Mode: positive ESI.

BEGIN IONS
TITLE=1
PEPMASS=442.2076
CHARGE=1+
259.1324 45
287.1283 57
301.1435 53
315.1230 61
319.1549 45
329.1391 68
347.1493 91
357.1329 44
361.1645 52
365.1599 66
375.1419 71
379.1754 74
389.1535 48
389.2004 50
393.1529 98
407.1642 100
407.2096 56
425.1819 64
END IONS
Ion C21H32NO9+, likely [M+NH4]+ of C21H28O9; structure open. Retention time: 438 s.
Peaks:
  301.1435 C18H21O4+
  315.1230 C18H19O5+
  319.1549 C18H23O5+
  329.1391 C19H21O5+
  347.1493 C19H23O6+ (loss of C2H9NO3)
  357.1329 C20H21O6+ (loss of CH11NO3)
  361.1645 C20H25O6+ (loss of CH7NO3)
  365.1599 C19H25O7+ (loss of C2H7NO2)
  379.1754 C20H27O7+ (loss of CH5NO2)
  425.1819 C21H29O9+ (loss of NH3)

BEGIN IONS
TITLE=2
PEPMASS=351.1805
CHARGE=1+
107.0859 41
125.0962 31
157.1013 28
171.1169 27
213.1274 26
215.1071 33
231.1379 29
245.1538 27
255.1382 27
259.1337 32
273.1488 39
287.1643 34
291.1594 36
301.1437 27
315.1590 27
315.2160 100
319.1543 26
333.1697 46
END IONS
Mass differences fit H2O to 333.1697, 2 H2O to 315.1590, C2H4O2 to 291.1594, CH2O2 + H2O to 287.1643. Low-mass fragments fit 171.1169 C13H15+, 157.1013 C12H13+, 125.0962 C8H13O+, 107.0859 C8H11+. Retention time: 443 s.

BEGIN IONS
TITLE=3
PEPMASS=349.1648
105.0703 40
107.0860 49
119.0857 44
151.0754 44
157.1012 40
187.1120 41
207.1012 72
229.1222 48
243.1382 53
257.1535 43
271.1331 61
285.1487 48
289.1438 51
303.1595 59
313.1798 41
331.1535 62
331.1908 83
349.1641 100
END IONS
Composition C19H25O6+; not identified further. Retention time: 444 s.
Peaks:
  105.0703 C8H9+
  107.0860 C8H11+
  119.0857 C9H11+
  151.0754 C9H11O2+
  157.1012 C12H13+
  187.1120 C13H15O+
  207.1012 C12H15O3+
  229.1222 C15H17O2+
  243.1382 C16H19O2+
  257.1535 C17H21O2+ (loss of C2H4O4)
  271.1331 C17H19O3+ (loss of C2H6O3)
  285.1487 C18H21O3+ (loss of CH2O2 + H2O)
  289.1438 C17H21O4+ (loss of C2H4O2)
  303.1595 C18H23O4+ (loss of CH2O2)
  349.1641 C19H25O6+ precursor

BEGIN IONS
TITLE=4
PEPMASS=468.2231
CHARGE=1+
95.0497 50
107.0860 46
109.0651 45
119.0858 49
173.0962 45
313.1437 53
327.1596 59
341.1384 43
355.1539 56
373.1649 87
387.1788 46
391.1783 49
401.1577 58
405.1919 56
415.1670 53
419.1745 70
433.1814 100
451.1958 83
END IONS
Ion C23H34NO9+, likely [M+NH4]+ of C23H30O9; structure open. Retention time: 444 s.
Peaks:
  95.0497 C6H7O+
  107.0860 C8H11+
  109.0651 C7H9O+
  119.0858 C9H11+
  173.0962 C12H13O+
  327.1596 C20H23O4+
  341.1384 C20H21O5+
  355.1539 C21H23O5+
  373.1649 C21H25O6+ (loss of C2H9NO3)
  405.1919 C22H29O7+ (loss of CH5NO2)
  451.1958 C23H31O9+ (loss of NH3)

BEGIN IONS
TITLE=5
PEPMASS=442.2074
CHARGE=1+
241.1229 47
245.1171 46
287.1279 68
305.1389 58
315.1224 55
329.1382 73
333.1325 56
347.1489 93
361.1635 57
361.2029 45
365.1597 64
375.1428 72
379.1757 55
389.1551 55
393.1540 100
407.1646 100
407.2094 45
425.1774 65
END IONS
Ion C21H32NO9+, likely [M+NH4]+ of C21H28O9; structure open. Retention time: 445 s.
Peaks:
  241.1229 C16H17O2+
  245.1171 C15H17O3+
  305.1389 C17H21O5+
  315.1224 C18H19O5+
  329.1382 C19H21O5+
  347.1489 C19H23O6+ (loss of C2H9NO3)
  365.1597 C19H25O7+ (loss of C2H7NO2)
  379.1757 C20H27O7+ (loss of CH5NO2)
  393.1540 C20H25O8+ (loss of CH7NO)

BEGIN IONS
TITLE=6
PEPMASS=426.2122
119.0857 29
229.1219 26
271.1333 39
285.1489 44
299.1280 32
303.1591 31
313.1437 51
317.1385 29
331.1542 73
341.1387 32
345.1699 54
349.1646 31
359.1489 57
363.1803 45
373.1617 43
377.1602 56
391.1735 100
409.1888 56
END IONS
Ion C21H32NO8+, likely [M+NH4]+ of C21H28O8; structure open. Retention time: 446 s.
Peaks:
  119.0857 C9H11+
  229.1219 C15H17O2+
  285.1489 C18H21O3+
  299.1280 C18H19O4+
  303.1591 C18H23O4+
  313.1437 C19H21O4+
  317.1385 C18H21O5+
  331.1542 C19H23O5+ (loss of C2H9NO3)
  341.1387 C20H21O5+ (loss of CH11NO3)
  345.1699 C20H25O5+ (loss of CH7NO3)
  349.1646 C19H25O6+ (loss of C2H7NO2)
  359.1489 C20H23O6+ (loss of CH9NO2)
  363.1803 C20H27O6+ (loss of CH5NO2)
  377.1602 C20H25O7+ (loss of CH7NO)

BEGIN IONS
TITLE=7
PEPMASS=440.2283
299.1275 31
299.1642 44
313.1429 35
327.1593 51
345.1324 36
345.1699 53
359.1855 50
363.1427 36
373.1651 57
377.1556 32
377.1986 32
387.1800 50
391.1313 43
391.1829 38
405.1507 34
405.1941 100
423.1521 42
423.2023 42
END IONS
Ion C22H34NO8+, likely [M+NH4]+ of C22H30O8; structure open. Retention time: 446 s.
Peaks:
  299.1642 C19H23O3+
  327.1593 C20H23O4+
  345.1699 C20H25O5+ (loss of C2H9NO3)
  359.1855 C21H27O5+ (loss of CH7NO3)
  373.1651 C21H25O6+ (loss of CH9NO2)
  387.1800 C22H27O6+ (loss of 2 H2O + NH3)
  423.2023 C22H31O8+ (loss of NH3)

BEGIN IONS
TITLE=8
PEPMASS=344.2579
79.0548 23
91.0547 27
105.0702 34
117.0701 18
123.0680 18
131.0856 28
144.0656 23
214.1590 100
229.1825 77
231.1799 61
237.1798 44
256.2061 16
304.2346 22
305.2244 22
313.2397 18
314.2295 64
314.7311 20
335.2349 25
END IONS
Ion C22H34NO2+, likely [M+H]+ of C22H33NO2; structure open. This scan alone may not settle the call. Retention time: 453 s.
Peaks:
  79.0548 C6H7+
  91.0547 C7H7+
  105.0702 C8H9+
  117.0701 C9H9+
  123.0680 C7H9NO+•
  131.0856 C10H11+
  214.1590 C15H20N+
  229.1825 C16H23N+•
  256.2061 C18H26N+ (loss of C4H8O2)
  313.2397 C21H31NO+•

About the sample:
Source given for the study: environmental samples
Mass spectrometer: Q Exactive
Preparation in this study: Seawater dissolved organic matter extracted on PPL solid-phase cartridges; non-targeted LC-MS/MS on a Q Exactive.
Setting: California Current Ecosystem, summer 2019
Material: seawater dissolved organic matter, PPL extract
Extract: PPL solid-phase extraction
Dataset: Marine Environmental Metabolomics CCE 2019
